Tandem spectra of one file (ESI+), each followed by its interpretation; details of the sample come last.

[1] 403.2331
93.0700 (9)(C7H9+) 119.0856 (8)(C9H11+) 143.0856 (10)(C11H11+) 145.1012 (11)(C11H13+) 147.0803 (12)(C10H11O+) 157.1013 (10)(C12H13+) 159.1172 (14)(C12H15+) 161.0962 (16)(C11H13O+) 169.1014 (14)(C13H13+) 181.1009 (10)(C14H13+) 183.1169 (20)(C14H15+) 187.1120 (15)(C13H15O+) 189.0912 (28)(C12H13O2+) 197.0962 (8)(C14H13O+) 197.1329 (12)(C15H17+) 201.1276 (14)(C14H17O+) 203.1067 (9)(C13H15O2+) 207.1172 (24)(C16H15+) 211.1120 (28)(C15H15O+) 219.1382 (32)(C14H19O2+) 221.1167 (19)(C13H17O3+) 225.1277 (51) 229.1225 (35) 235.1128 (13) 243.1382 (42) 253.1224 (63) 257.1537 (19)(C17H21O2+) 261.1488 (17) 271.1328 (78)(C17H19O3+) 275.1646 (17)(C17H23O3+) 285.1485 (34)(C18H21O3+) 289.1425 (13)(C17H21O4+) 303.1588 (100)(C18H23O4+) 317.1752 (28)(C19H25O4+ (loss of CH10O4)) 321.1694 (21)(C18H25O5+ (loss of C2H10O3)) 335.1855 (80)(C19H27O5+ (loss of CH8O3))
Result: Ion C20H35O8+, likely [M+H]+ of C20H34O8; structure open. Estimated probability 0.84. Observed at 434 s.

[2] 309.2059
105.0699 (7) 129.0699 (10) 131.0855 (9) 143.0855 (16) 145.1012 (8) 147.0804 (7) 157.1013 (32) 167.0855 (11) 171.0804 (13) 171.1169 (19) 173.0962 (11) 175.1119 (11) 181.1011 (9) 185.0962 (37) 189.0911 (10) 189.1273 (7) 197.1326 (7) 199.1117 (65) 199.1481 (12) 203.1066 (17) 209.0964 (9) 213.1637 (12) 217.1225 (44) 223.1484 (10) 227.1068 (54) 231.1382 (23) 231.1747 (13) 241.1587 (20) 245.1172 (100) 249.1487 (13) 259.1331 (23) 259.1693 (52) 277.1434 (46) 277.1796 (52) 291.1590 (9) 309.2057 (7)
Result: Precursor loses CH4O to 277.1796. Small ions: 145.1012 C11H13+, 131.0855 C10H11+, 105.0699 C8H9+. Observed at 453 s.

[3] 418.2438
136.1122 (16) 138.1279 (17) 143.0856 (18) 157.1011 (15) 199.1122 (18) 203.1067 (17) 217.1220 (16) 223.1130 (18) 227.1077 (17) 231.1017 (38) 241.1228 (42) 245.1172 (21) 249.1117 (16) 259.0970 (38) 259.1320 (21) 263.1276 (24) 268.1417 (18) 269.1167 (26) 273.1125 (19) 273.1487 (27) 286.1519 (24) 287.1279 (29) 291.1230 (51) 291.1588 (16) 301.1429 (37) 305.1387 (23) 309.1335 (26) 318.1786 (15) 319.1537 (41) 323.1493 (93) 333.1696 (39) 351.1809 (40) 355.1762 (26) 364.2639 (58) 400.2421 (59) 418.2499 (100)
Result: Likely calcium adduct ion: CaC15H39N4O5Na+. Estimated probability 0.56. Observed at 447 s.

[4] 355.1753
117.0698 (8)(C9H9+) 131.0856 (7)(C10H11+) 143.0854 (16)(C11H11+) 145.1012 (12)(C11H13+) 157.1013 (10)(C12H13+) 167.0854 (8)(C13H11+) 171.0804 (24)(C12H11O+) 175.0756 (7)(C11H11O2+) 185.0961 (52)(C13H13O+) 187.1116 (14)(C13H15O+) 189.0910 (13)(C12H13O2+) 199.0753 (18) 203.1066 (33)(C13H15O2+) 205.1223 (9)(C13H17O2+) 213.0911 (64) 215.1068 (14) 217.0875 (10) 217.1223 (31)(C14H17O2+) 219.1378 (16)(C14H19O2+) 227.1432 (15)(C16H19O+) 231.1016 (100) 237.1286 (6) 241.0859 (29)(C15H13O3+) 245.1172 (88)(C15H17O3+) 249.1120 (17)(C14H17O4+) 255.1380 (22)(C17H19O2+) 259.0964 (70)(C15H15O4+ (loss of C3H12O3)) 263.1275 (27)(C15H19O4+ (loss of C3H8O3)) 273.1123 (60)(C16H17O4+ (loss of C2H10O3)) 273.1479 (15)(C17H21O3+ (loss of CH6O4)) 277.1430 (22)(C16H21O4+ (loss of C2H6O3)) 287.1639 (9) 291.1226 (30)(C16H19O5+ (loss of C2H8O2)) 305.1383 (90)(C17H21O5+ (loss of CH6O2)) 305.1735 (12) 323.1485 (18)(C17H23O6+ (loss of CH4O))
Result: Ion C18H27O7+, likely [M+H]+ of C18H26O7; structure open. Estimated probability 0.93. Observed at 443 s.

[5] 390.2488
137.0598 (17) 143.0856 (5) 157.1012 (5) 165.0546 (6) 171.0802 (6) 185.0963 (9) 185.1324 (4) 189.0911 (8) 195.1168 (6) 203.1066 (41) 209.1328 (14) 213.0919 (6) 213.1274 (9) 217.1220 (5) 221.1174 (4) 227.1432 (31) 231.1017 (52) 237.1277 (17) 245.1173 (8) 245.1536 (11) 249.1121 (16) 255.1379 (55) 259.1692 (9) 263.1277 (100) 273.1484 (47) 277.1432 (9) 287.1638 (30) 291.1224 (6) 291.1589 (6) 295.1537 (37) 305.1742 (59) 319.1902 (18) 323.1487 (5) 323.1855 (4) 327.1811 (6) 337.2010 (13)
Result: Small ions: 157.1012 C12H13+. Formula candidates: C19H36NO7+ (score 0.17, explains 68%). Observed at 442 s.

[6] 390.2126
143.0853 (7)(C11H11+) 145.1010 (9)(C11H13+) 161.0958 (5)(C11H13O+) 171.0802 (14)(C12H11O+) 185.0959 (25)(C13H13O+) 187.0753 (6)(C12H11O2+) 187.1115 (10)(C13H15O+) 189.0908 (10)(C12H13O2+) 199.0751 (23)(C13H11O2+) 203.1064 (30)(C13H15O2+) 213.0909 (50)(C14H13O2+) 215.1066 (7) 217.0864 (11) 217.1219 (15) 219.1379 (23) 221.1171 (4) 231.1014 (100) 235.1326 (9) 241.0857 (42) 245.1169 (83)(C15H17O3+) 249.1118 (12) 255.1376 (6)(C17H19O2+) 259.0961 (69)(C15H15O4+) 263.1273 (48)(C15H19O4+) 273.1117 (60)(C16H17O4+) 277.1067 (9)(C15H17O5+) 277.1427 (8)(C16H21O4+) 291.1221 (82)(C16H19O5+ (loss of C2H13NO3)) 295.1532 (13)(C16H23O5+ (loss of C2H9NO3)) 305.1380 (51)(C17H21O5+ (loss of CH11NO3)) 305.1729 (6) 309.1326 (20)(C16H21O6+ (loss of C2H11NO2)) 323.1484 (77)(C17H23O6+ (loss of CH9NO2)) 337.1643 (6)(C18H25O6+ (loss of 2 H2O + NH3)) 341.1592 (6)(C17H25O7+ (loss of CH7NO)) 355.1749 (23)(C18H27O7+ (loss of H2O + NH3))
Result: Ion C18H32NO8+, likely [M+NH4]+ of C18H28O8; structure open. Estimated probability 0.93. Observed at 445 s.

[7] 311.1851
91.0541 (3) 105.0699 (4)(C8H9+) 119.0856 (8)(C9H11+) 129.0698 (8)(C10H9+) 131.0855 (3) 133.1012 (5)(C10H13+) 143.0856 (9)(C11H11+) 145.0647 (3) 145.1012 (8)(C11H13+) 147.0804 (29)(C10H11O+) 159.0806 (4)(C11H11O+) 159.1170 (9)(C12H15+) 161.0962 (34)(C11H13O+) 169.1012 (3) 171.0805 (16)(C12H11O+) 173.0961 (4) 177.1274 (4)(C12H17O+) 179.1067 (12)(C11H15O2+) 183.1169 (6)(C14H15+) 187.1118 (15) 189.0910 (97) 193.1224 (11)(C12H17O2+) 201.0911 (5) 201.1274 (10)(C14H17O+) 203.1064 (7) 205.1224 (13)(C13H17O2+) 219.1027 (4) 219.1381 (9)(C14H19O2+ (loss of C3H8O3)) 221.1174 (100)(C13H17O3+ (loss of C4H10O2)) 229.1223 (19)(C15H17O2+ (loss of C2H10O3)) 233.1172 (5)(C14H17O3+ (loss of C3H10O2)) 247.1331 (9)(C15H19O3+ (loss of C2H8O2)) 253.1433 (13)(C14H21O4+ (loss of C3H6O)) 261.1124 (3) 261.1485 (7)(C16H21O3+ (loss of CH6O2)) 279.1591 (3)
Result: Ion formula probably C17H27O5+. Estimated probability 0.52. Observed at 433 s.

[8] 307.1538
109.0648 (8)(C7H9O+) 119.0855 (4) 123.0805 (14)(C8H11O+) 127.0754 (5)(C7H11O2+) 145.1012 (6)(C11H13+) 151.0755 (100)(C9H11O2+) 155.0857 (4)(C12H11+) 159.1171 (6)(C12H15+) 169.1013 (18)(C13H13+) 171.1169 (4)(C13H15+) 173.0963 (11)(C12H13O+) 173.1324 (4)(C13H17+) 183.1168 (7)(C14H15+) 187.1118 (11)(C13H15O+) 189.1275 (28)(C13H17O+) 197.0963 (4)(C14H13O+) 201.0911 (7)(C13H13O2+) 201.1274 (8)(C14H17O+) 205.1224 (4)(C13H17O2+) 207.1381 (45)(C13H19O2+) 211.1119 (7)(C15H15O+ (loss of H9NaO4)) 213.1273 (5)(C15H17O+ (loss of H7NaO4)) 215.1070 (16)(C14H15O2+ (loss of CH9NaO3)) 229.1224 (12)(C15H17O2+ (loss of H7NaO3)) 231.1379 (4)(C15H19O2+ (loss of H5NaO3)) 233.1174 (9)(C14H17O3+ (loss of CH7NaO2)) 243.1016 (6) 243.1382 (10) 247.1329 (15)(C15H19O3+ (loss of H5NaO2)) 249.1488 (5)(C15H21O3+ (loss of H3NaO2)) 257.1174 (6) 261.1483 (7) 275.1276 (14) 289.1436 (6) 289.1798 (8) 307.1539 (8)(C15H24NaO5+ precursor)
Result: Ion formula probably C15H24NaO5+. Estimated probability 0.64. Observed at 426 s.

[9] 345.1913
105.0698 (4) 129.0698 (5)(C10H9+) 133.0647 (8)(C9H9O+) 143.0855 (14)(C11H11+) 147.0804 (4) 157.1012 (15)(C12H13+) 159.0804 (4) 161.0598 (3) 161.0961 (9)(C11H13O+) 167.0855 (2) 171.0804 (14)(C12H11O+) 175.0754 (2) 175.1117 (6)(C12H15O+) 185.0961 (27)(C13H13O+) 189.0909 (22)(C12H13O2+) 193.1221 (2) 203.1065 (100) 213.0910 (13)(C14H13O2+) 217.1224 (14)(C14H17O2+) 221.1172 (17) 231.1015 (74)(C14H15O3+) 235.1327 (11)(C14H19O3+) 245.1171 (12)(C15H17O3+) 249.1119 (20)(C14H17O4+ (loss of C3H12O3)) 253.1429 (4) 263.1275 (73)(C15H19O4+ (loss of C2H10O3)) 277.1430 (11)(C16H21O4+ (loss of CH8O3)) 295.1535 (4)(C16H23O5+ (loss of CH6O2))
Result: Ion C17H29O7+, likely [M+H]+ of C17H28O7; structure open. Estimated probability 0.88. Observed at 433 s.

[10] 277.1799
105.0698 (10)(C8H9+) 117.0697 (7)(C9H9+) 119.0856 (9)(C9H11+) 129.0697 (13)(C10H9+) 131.0856 (11)(C10H11+) 133.0648 (8)(C9H9O+) 143.0856 (21)(C11H11+) 145.1013 (9)(C11H13+) 147.0805 (9)(C10H11O+) 155.0853 (7) 157.1013 (39)(C12H13+) 161.0962 (8)(C11H13O+) 167.0854 (8) 171.0804 (16) 171.1168 (22)(C13H15+) 173.0962 (12)(C12H13O+) 175.1118 (14)(C12H15O+) 181.1013 (10)(C14H13+ (loss of C3H12O3)) 185.0962 (32) 189.0910 (12)(C12H13O2+ (loss of C5H12O)) 189.1273 (8)(C13H17O+ (loss of C4H8O2)) 199.1117 (75)(C14H15O+ (loss of C3H10O2)) 199.1482 (10)(C15H19+ (loss of C2H6O3)) 203.1066 (29)(C13H15O2+ (loss of C4H10O)) 213.1637 (11)(C16H21+ (loss of CH2O2 + H2O)) 217.0887 (10) 217.1226 (46)(C14H17O2+ (loss of C3H8O)) 227.1069 (30) 231.1383 (14)(C15H19O2+ (loss of C2H6O)) 231.1740 (13)(C16H23O+ (loss of CH2O2)) 241.1587 (19)(C17H21O+ (loss of 2 H2O)) 245.1173 (100) 249.1483 (9)(C15H21O3+ (loss of C2H4)) 259.1331 (13) 259.1690 (52)(C17H23O2+ (loss of H2O)) 277.1795 (66)(C17H25O3+ precursor)
Result: The ion is C17H25O3+. Estimated probability 0.99. Observed at 454 s.
Ranked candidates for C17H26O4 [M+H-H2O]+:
  CCC(O)C=CC1CCC(=O)C1CC=CCCCC(=O)O (12%)
  CCCC(O)C=CC1CCC(=O)C1CC=CCCC(=O)O (5%)
  none of these (83%)

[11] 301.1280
85.0649 (100)(C5H9O+) 95.0491 (8)(C6H7O+) 101.0597 (14)(C5H9O2+) 105.0699 (3) 117.0698 (3) 119.0856 (5)(C9H11+) 127.0753 (55)(C7H11O2+) 129.0546 (8)(C6H9O3+) 129.0695 (5)(C10H9+) 131.0856 (17)(C10H11+) 133.1012 (5)(C10H13+) 145.1012 (14)(C11H13+) 147.0803 (4)(C10H11O+) 147.1168 (8)(C11H15+) 149.0962 (5)(C10H13O+) 155.0856 (8)(C12H11+) 157.1014 (4)(C12H13+) 163.1118 (17)(C11H15O+) 173.0961 (23)(C12H13O+) 175.1118 (7)(C12H15O+) 177.0912 (4)(C11H13O2+) 191.1067 (29)(C12H15O2+) 193.1223 (4) 195.1014 (4)(C11H15O3+) 201.0909 (10)(C13H13O2+) 205.1224 (9)(C13H17O2+ (loss of CH4O5)) 209.1170 (5)(C12H17O3+ (loss of C2H4O4)) 219.1017 (15)(C13H15O3+ (loss of CH6O4)) 223.1328 (7)(C13H19O3+ (loss of CH2O4)) 225.1484 (8) 227.0907 (5)(C11H15O5+ (loss of C3H6O2)) 233.1172 (5) 237.1119 (13)(C13H17O4+ (loss of CH2O2 + H2O)) 251.1275 (6) 255.1224 (37)(C13H19O5+ (loss of CH2O2)) 287.1483 (12)
Result: Ion formula probably C14H21O7+. This scan alone may not settle the call. Estimated probability 0.77. Observed at 444 s.

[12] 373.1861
143.0854 (12)(C11H11+) 145.1011 (10)(C11H13+) 157.1012 (7)(C12H13+) 161.0960 (12)(C11H13O+) 171.0804 (23)(C12H11O+) 175.0755 (6)(C11H11O2+) 175.1118 (8)(C12H15O+) 185.0961 (35)(C13H13O+) 187.0755 (8)(C12H11O2+) 187.1116 (9)(C13H15O+) 189.0910 (21)(C12H13O2+) 199.0752 (22)(C13H11O2+) 203.1066 (42)(C13H15O2+) 213.0910 (53) 217.0863 (18) 217.1219 (16) 219.1378 (16)(C14H19O2+) 221.1171 (8)(C13H17O3+) 231.1015 (100) 235.1326 (11)(C14H19O3+) 237.1284 (10)(C17H17O+) 241.0859 (34)(C15H13O3+) 245.1171 (63)(C15H17O3+) 249.1119 (19) 255.1378 (23)(C17H19O2+) 259.0963 (62)(C15H15O4+) 263.1276 (47)(C15H19O4+) 273.1121 (40)(C16H17O4+) 277.1068 (8)(C15H17O5+ (loss of C3H12O3)) 287.1634 (10) 291.1223 (56)(C16H19O5+ (loss of C2H10O3)) 295.1536 (12)(C16H23O5+ (loss of C2H6O3)) 305.1385 (29)(C17H21O5+ (loss of CH8O3)) 309.1329 (12)(C16H21O6+ (loss of C2H8O2)) 319.1901 (9) 323.1487 (39)(C17H23O6+ (loss of CH6O2))
Result: Ion C18H29O8+, likely [M+H]+ of C18H28O8; structure open. Estimated probability 0.75. Observed at 446 s.

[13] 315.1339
131.0855 (10)(C10H11+) 135.0803 (3) 137.0597 (17)(C8H9O2+) 145.0648 (3) 145.1012 (7)(C11H13+) 149.0962 (4) 151.0753 (3) 155.0854 (6)(C12H11+) 163.0753 (6)(C10H11O2+) 173.0961 (21)(C12H13O+) 177.0910 (8)(C11H13O2+) 191.0702 (5)(C11H11O3+) 191.1067 (13)(C12H15O2+) 195.1017 (6)(C11H15O3+) 201.0908 (8)(C13H13O2+) 205.0862 (8)(C12H13O3+) 205.1226 (13)(C13H17O2+) 209.1170 (7) 210.0913 (7)(C14H12NO+) 212.1096 (5) 219.1017 (14)(C13H15O3+ (loss of C4H4N2O)) 223.0967 (10)(C12H15O4+ (loss of C5H4N2)) 223.1317 (6) 227.1183 (15)(C14H15N2O+ (loss of C3H4O3)) 233.1167 (5)(C14H17O3+ (loss of C3H2N2O)) 237.1124 (7)(C13H17O4+ (loss of C4H2N2)) 238.0859 (5)(C15H12NO2+ (loss of C2H7NO2)) 240.0885 (7) 241.0974 (16)(C14H13N2O2+ (loss of C3H6O2)) 251.0911 (5) 251.1274 (9) 255.1127 (100)(C15H15N2O2+ (loss of C2H4O2)) 259.1442 (5)(C15H19N2O2+ (loss of C2O2)) 265.1067 (5) 269.1386 (3) 283.1074 (56)(C16H15N2O3+ (loss of CH4O))
Result: Ion C17H19N2O4+, likely [M+H]+ of C17H18N2O4; structure open. Estimated probability 0.85. Observed at 431 s.
Ranked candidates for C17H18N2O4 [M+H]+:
  DMCM, CCc1c(C(=O)OC)ncc2[nH]c3cc(OC)c(OC)cc3c12 (32%)
  none of these (68%)

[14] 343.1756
131.0854 (6)(C10H11+) 141.0697 (2) 143.0856 (2) 145.0647 (4) 145.1011 (5)(C11H13+) 147.0803 (2) 155.0855 (5)(C12H11+) 157.0649 (2) 159.0805 (19)(C11H11O+) 173.0961 (23)(C12H13O+) 175.0753 (4)(C11H11O2+) 177.0910 (6)(C11H13O2+) 183.0804 (7)(C13H11O+) 187.0753 (13)(C12H11O2+) 191.1066 (6)(C12H15O2+) 201.0909 (44) 205.0859 (9) 205.1220 (4) 207.1016 (3) 215.1071 (2) 219.1017 (29) 229.0860 (27)(C14H13O3+) 233.1172 (36)(C14H17O3+) 235.0965 (8) 237.1120 (7)(C13H17O4+) 247.0965 (29)(C14H15O4+ (loss of C3H12O3)) 251.1277 (16)(C14H19O4+ (loss of C3H8O3)) 261.1119 (100)(C15H17O4+ (loss of C2H10O3)) 265.1068 (2) 279.1223 (96)(C15H19O5+ (loss of C2H8O2)) 293.1380 (7)(C16H21O5+ (loss of CH6O2)) 297.1328 (5)(C15H21O6+ (loss of C2H6O)) 311.1485 (4)
Result: Ion C17H27O7+, likely [M+H]+ of C17H26O7; structure open. Estimated probability 0.87. Observed at 454 s.

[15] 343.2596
96.0808 (18)(C6H10N+) 114.0914 (39)(C6H12NO+) 129.0911 (20)(C7H13O2+) 131.0855 (12)(C10H11+) 159.0806 (20)(C11H11O+) 159.1170 (12)(C12H15+) 170.1540 (59)(C10H20NO+) 173.0963 (31)(C12H13O+) 183.1169 (32)(C14H15+) 185.0962 (16)(C13H13O+) 187.0754 (12)(C12H11O2+) 191.1066 (17) 197.1326 (27)(C15H17+) 198.1489 (100)(C11H20NO2+) 201.0910 (46) 201.1274 (38) 206.1177 (17) 207.1172 (15) 215.1082 (13) 215.1431 (34)(C15H19O+) 219.1018 (12) 224.1283 (25) 225.1276 (23) 229.0861 (38) 233.1173 (34) 233.1537 (24)(C15H21O2+) 243.1380 (98) 247.1692 (17)(C16H23O2+ (loss of C2H12N2O2)) 256.1543 (31)(C13H22NO4+ (loss of C5H13N)) 257.1537 (18) 261.1121 (26) 261.1483 (13) 275.1639 (41) 293.1382 (15) 307.1898 (18) 343.2599 (39)(C18H35N2O4+ precursor)
Result: Ion formula probably C18H35N2O4+. Estimated probability 0.53. Observed at 436 s.

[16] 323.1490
86.0965 (5) 114.1277 (100) 137.0598 (4)(C8H9O2+) 143.0855 (10)(C11H11+) 145.1011 (5)(C11H13+) 147.0804 (4)(C10H11O+) 155.1065 (5)(C9H15O2+) 157.1011 (6)(C12H13+) 159.0804 (4) 161.0961 (8)(C11H13O+) 171.0804 (16)(C12H11O+) 175.0753 (7)(C11H11O2+) 175.1118 (6)(C12H15O+) 185.0961 (22)(C13H13O+) 187.0754 (4)(C12H11O2+) 187.1117 (4)(C13H15O+) 189.0909 (19)(C12H13O2+) 199.0752 (15) 203.1065 (25)(C13H15O2+) 213.0910 (30)(C14H13O2+) 217.0862 (15)(C13H13O3+) 217.1216 (8)(C14H17O2+) 221.1168 (5)(C13H17O3+) 231.1016 (50)(C14H15O3+ (loss of C3H8O3)) 235.1326 (5)(C14H19O3+ (loss of C3H4O3)) 241.0859 (16)(C15H13O3+ (loss of C2H10O3)) 245.1171 (27)(C15H17O3+ (loss of C2H6O3)) 249.1119 (13)(C14H17O4+ (loss of C3H6O2)) 259.0963 (28)(C15H15O4+ (loss of C2H8O2)) 263.1274 (12)(C15H19O4+ (loss of C2H4O2)) 273.1122 (13)(C16H17O4+ (loss of CH6O2)) 273.1479 (4) 278.2838 (73) 291.1225 (18)(C16H19O5+ (loss of CH4O)) 305.1379 (6)(C17H21O5+ (loss of H2O)) 323.1475 (19)(C17H23O6+ precursor)
Result: The ion is C17H23O6+. Estimated probability 1.00. Observed at 446 s.

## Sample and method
Source given for the study: environmental samples
Acquired on: Q Exactive
Method: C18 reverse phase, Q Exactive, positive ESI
Extract: solid phase extraction (PPL), methanol
Material: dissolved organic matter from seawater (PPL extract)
Data set: Lab ETNP 2017 and 2018
MassIVE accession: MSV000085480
